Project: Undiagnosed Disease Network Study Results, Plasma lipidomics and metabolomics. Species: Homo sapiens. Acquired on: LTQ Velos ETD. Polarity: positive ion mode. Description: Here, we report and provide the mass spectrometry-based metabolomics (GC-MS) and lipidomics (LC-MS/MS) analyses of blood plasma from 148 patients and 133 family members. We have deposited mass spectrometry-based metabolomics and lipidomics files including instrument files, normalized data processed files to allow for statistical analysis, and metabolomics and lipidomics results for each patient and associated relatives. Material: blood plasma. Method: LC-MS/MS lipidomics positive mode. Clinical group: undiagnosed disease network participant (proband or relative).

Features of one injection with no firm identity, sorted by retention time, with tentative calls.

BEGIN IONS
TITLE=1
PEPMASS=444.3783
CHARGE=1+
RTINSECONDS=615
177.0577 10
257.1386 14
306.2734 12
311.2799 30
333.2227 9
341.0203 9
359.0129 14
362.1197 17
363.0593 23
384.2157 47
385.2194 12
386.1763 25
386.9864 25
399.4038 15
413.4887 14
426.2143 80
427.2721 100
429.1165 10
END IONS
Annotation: Reads as siloxane background ion. This scan alone may not settle the call. Estimated probability 0.93.

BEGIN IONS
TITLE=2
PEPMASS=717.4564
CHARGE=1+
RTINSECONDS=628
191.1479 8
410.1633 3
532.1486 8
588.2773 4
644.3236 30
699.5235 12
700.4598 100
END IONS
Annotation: Tentative composition C42H61N4O6+. This scan alone may not settle the call.

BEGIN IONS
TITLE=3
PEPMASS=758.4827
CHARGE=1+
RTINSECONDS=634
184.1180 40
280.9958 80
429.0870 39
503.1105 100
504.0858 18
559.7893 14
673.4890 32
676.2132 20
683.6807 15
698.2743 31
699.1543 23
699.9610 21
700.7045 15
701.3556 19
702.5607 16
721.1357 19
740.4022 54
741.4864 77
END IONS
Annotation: Tentative composition C44H64N5O6+. This ion alone may not settle the call.

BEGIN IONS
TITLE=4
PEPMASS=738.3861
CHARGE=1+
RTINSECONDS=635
229.1087 3
307.1454 4 C19H24KO+
465.3502 2
520.2493 3
548.2529 100
577.5494 2
640.5970 3
653.2722 3
656.0374 8
674.1662 2
678.3892 6
679.4972 4
680.4938 11
682.6282 3
719.5363 3
720.4624 11
721.5775 15
729.0756 3
END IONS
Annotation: [M+K]+ of C42H57N3O6; best candidate, uncertain: Antioxidant TH-1790, Cc1cc(C(C)(C)C)c(O)c(C)c1Cn1c(=O)n(Cc2c(C)cc(C(C)(C)C)c(O)c2C)c(=O)n(Cc2c(C)cc(C(C)(C)C)c(O)c2C)c1=O. This ion alone may not settle the call. Estimated probability 0.63.

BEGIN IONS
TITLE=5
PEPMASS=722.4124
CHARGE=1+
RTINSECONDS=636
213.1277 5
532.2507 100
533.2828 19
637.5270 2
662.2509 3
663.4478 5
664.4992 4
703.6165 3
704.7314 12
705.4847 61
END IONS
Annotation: Tentative composition C42H57N3NaO6+. This scan alone may not settle the call.

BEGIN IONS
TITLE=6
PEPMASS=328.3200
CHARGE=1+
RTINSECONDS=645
95.0851 12 C7H11+
97.1007 6 C7H13+
109.1008 7 C8H13+
111.1164 4
123.1165 5 C9H15+
137.1322 3
215.0700 2
267.2678 7 C18H35O+ (C2H7NO lost)
310.3097 30 C20H40NO+ (H2O lost)
311.2937 100 C20H39O2+ (NH3 lost)
328.3204 98 C20H42NO2+ precursor
END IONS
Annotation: [M+H]+ of C20H41NO2; probably NAE 18:0, CCCCCCCCCCCCCCCCCC(=O)NCCO or a near isomer. Estimated probability 0.70.
Chance of each structure for C20H41NO2 [M+H]+: NAE 18:0, CCCCCCCCCCCCCCCCCC(=O)NCCO: 70%; none of these: 30%

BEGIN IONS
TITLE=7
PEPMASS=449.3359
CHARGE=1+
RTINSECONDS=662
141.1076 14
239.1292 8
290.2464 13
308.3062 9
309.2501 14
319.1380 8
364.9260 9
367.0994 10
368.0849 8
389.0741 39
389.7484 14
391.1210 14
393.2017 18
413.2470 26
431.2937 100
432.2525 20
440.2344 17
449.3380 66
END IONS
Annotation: Tentative composition C26H45N2O4+. This scan alone may not settle the call. Some main peaks are unassigned, so the spectrum may be mixed.

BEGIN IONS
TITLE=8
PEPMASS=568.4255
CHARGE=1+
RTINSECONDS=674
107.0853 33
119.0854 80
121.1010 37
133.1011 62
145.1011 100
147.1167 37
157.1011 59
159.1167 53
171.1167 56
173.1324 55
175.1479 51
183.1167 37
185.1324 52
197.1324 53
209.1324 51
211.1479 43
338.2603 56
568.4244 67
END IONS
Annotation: Low-mass fragments fit 173.1324 C13H17+, 171.1167 C13H15+, 159.1167 C12H15+, 157.1011 C12H13+, 147.1167 C11H15+, 145.1011 C11H13+, 133.1011 C10H13+, 121.1010 C9H13+, 119.0854 C9H11+, 107.0853 C8H11+. Ranked ion formulas (unconfirmed): C36H59NO2P+, score 0.17. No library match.

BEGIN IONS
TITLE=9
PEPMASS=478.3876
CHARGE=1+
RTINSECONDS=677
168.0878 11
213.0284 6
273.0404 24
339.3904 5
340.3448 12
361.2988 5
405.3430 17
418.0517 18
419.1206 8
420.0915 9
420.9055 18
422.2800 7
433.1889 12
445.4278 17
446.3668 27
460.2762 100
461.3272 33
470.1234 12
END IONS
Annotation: Tentative composition C29H52NO4+. Some main peaks are unassigned, so the spectrum may be mixed.

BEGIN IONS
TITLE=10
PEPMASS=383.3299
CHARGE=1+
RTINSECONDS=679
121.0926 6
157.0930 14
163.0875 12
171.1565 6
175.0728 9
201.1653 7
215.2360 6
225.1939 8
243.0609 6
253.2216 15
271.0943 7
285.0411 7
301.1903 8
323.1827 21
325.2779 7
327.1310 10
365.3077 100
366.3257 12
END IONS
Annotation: Tentative composition C27H43O+. This ion alone may not settle the call.

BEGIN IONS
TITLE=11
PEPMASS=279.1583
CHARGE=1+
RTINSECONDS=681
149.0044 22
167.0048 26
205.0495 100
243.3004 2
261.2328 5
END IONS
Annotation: Composition C16H23O4+; not identified further. This scan alone may not settle the call. Some main peaks are unassigned, so the spectrum may be mixed.

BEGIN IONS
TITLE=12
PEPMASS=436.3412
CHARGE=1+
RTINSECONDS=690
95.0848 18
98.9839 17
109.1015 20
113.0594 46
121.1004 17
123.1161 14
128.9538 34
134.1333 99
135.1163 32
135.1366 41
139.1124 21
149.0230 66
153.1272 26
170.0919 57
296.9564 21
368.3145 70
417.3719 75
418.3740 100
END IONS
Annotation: Tentative composition C26H46NO4+.

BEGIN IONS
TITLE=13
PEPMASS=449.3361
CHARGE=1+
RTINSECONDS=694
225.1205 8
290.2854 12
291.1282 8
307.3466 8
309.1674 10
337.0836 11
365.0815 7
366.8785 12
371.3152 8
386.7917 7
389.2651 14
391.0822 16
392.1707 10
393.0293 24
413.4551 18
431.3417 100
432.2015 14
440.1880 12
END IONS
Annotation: Tentative composition C26H45N2O4+. This scan alone may not settle the call. Some main peaks are unassigned, so the spectrum may be mixed.

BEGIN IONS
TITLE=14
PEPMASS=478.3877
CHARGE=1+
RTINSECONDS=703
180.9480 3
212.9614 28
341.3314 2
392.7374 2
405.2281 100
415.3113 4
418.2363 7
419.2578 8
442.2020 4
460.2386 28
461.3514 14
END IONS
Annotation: Tentative composition C29H52NO4+. This scan alone may not settle the call. Some main peaks are unassigned, so the spectrum may be mixed.

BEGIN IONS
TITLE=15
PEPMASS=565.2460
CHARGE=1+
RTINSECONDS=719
159.0803 8 C11H11O+
175.0153 3
193.0411 6
205.0411 3
213.1636 6 C16H21+
215.1429 27 C15H19O+
223.0517 66 C11H12O3P+
241.0623 7 C11H14O4P+
243.1741 5 C17H23O+
271.2055 33 C19H27O+
279.1141 55 C15H20O3P+
297.1248 9 C15H22O4P+
335.1768 16 C19H28O3P+
377.0912 8 C15H23O7P2+ (C14H20 lost)
397.0601 11 C17H19O7P2+ (C12H24 lost)
453.1223 58 C21H27O7P2+ (C8H16 lost)
509.1850 100 C25H35O7P2+ (C4H8 lost)
565.2477 25 C29H43O7P2+ precursor
END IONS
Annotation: Tentative composition C29H43O7P2+. Estimated probability 0.58.

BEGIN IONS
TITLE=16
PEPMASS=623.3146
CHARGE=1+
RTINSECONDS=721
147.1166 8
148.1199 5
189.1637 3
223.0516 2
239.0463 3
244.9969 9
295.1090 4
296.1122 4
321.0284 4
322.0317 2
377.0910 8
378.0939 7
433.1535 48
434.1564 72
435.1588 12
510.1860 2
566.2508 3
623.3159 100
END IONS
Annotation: Tentative composition C33H51O7P2+. What was isolated is the M+2 isotope of that ion.

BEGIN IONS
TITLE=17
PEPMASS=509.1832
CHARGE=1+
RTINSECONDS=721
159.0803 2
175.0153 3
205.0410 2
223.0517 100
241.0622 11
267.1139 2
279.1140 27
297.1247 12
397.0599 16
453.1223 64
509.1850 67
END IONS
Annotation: Reads as metal adduct ion. Estimated probability 0.66.

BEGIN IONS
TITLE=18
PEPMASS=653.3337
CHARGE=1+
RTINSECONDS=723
117.0097 64
147.0204 17 C5H8O3P+
189.0308 30 C7H10O4P+
211.0515 18 C10H12O3P+
241.0622 28 C11H14O4P+
245.0934 56 C11H18O4P+
259.0125 12 C6H13O7P2+
297.1244 10 C15H22O4P+
323.1766 24 C18H28O3P+
335.0438 8 C12H17O7P2+
353.1872 74 C19H30O4P+
361.0958 19 C15H23O6P2+
383.1975 39 C20H32O5P+
391.1062 62 C16H25O7P2+
401.2082 20
417.1583 26 C19H31O6P2+
447.1688 100 C20H33O7P2+
653.3359 39 C34H55O8P2+ precursor
END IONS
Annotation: Tentative composition C34H55O8P2+. Estimated probability 0.57.

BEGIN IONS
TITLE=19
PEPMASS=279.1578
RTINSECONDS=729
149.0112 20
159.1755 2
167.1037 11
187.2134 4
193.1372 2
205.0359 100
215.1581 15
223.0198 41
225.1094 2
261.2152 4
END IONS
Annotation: Composition C16H23O4+; not identified further. This scan alone may not settle the call. Some main peaks are unassigned, so the spectrum may be mixed.

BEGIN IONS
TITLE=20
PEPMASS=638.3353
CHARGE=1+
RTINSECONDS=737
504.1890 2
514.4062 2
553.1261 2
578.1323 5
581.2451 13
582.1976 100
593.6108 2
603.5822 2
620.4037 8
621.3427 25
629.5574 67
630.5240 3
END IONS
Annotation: Tentative composition C33H54NO7P2+. This ion alone may not settle the call. Some main peaks are unassigned, so the spectrum may be mixed.

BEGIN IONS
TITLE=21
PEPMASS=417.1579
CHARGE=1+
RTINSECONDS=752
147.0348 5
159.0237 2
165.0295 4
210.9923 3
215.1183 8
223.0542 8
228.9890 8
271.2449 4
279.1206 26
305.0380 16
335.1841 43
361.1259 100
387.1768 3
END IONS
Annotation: Tentative composition C19H31O6P2+. This scan alone may not settle the call. Some main peaks are unassigned, so the spectrum may be mixed.

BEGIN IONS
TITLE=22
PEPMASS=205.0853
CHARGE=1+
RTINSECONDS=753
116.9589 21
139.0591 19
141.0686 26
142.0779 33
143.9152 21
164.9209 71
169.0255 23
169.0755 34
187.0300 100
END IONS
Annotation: Composition C12H13O3+; not identified further. This scan alone may not settle the call.

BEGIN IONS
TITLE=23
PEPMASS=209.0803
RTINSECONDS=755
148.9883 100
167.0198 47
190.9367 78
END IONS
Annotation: Tentative composition C11H13O4+. This scan alone may not settle the call. Some main peaks are unassigned, so the spectrum may be mixed.

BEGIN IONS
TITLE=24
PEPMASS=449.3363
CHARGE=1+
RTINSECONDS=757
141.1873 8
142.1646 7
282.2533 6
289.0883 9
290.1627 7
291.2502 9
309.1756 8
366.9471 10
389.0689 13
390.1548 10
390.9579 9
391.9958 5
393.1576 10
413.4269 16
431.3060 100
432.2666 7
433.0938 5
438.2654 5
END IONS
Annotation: Tentative composition C26H45N2O4+. This scan alone may not settle the call.

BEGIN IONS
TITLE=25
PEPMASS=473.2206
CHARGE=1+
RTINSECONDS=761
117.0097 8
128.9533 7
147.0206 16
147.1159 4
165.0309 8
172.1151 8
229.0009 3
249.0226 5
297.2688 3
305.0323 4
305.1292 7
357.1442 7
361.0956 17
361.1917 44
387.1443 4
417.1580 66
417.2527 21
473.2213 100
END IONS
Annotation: Precursor loses C4H8 to 417.1580. Low-mass fragments fit 147.1159 C11H15+. No formula scored well. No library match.
